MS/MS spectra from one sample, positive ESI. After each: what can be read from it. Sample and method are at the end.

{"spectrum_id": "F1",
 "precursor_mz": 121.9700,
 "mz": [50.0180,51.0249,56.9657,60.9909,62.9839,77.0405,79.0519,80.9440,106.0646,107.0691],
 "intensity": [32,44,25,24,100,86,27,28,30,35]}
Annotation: No confident formula. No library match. tR 40.7 min.

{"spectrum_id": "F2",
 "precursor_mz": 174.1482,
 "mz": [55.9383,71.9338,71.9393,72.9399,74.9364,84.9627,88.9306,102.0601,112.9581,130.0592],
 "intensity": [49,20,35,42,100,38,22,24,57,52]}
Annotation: Best ion formula, uncertain: C9H20NO2+. Much of the strong signal is not assigned to this ion. tR 40.6 min.

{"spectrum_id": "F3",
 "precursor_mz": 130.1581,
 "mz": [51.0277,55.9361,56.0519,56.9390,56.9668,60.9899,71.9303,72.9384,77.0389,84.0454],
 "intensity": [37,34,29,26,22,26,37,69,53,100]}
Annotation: Best ion formula, uncertain: C8H20N+. This spectrum alone may not be enough to confirm it. Much of the strong signal is not assigned to this ion. tR 40.6 min.

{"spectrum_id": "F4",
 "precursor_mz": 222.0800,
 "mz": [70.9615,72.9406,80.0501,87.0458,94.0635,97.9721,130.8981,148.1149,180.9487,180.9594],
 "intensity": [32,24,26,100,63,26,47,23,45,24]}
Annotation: Fragments with one fitting formula: 80.0501 C5H6N+. No confident formula. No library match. tR 40.5 min.

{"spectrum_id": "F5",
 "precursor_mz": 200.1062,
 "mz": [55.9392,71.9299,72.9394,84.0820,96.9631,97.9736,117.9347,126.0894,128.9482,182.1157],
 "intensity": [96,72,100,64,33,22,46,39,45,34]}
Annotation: Fragments with one fitting formula: 84.0820 C5H10N+. No confident formula. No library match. tR 40.6 min.

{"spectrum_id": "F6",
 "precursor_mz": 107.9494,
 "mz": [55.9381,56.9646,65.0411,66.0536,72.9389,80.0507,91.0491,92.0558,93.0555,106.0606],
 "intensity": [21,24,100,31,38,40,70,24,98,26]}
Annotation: No confident formula. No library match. tR 40.6 min.

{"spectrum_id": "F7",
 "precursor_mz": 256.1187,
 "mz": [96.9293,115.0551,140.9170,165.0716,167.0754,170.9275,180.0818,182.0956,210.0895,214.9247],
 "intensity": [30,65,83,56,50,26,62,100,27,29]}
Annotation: No confident formula. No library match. tR 40.6 min.

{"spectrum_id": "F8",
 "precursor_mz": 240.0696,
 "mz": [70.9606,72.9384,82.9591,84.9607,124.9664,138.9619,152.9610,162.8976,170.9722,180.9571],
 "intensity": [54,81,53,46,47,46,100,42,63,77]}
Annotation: No confident formula. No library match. tR 40.6 min.

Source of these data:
Source given for the study: vinegar
Instrument: Agilent 5977B,  TripleTOF5600
Material: commercial vinegar
Data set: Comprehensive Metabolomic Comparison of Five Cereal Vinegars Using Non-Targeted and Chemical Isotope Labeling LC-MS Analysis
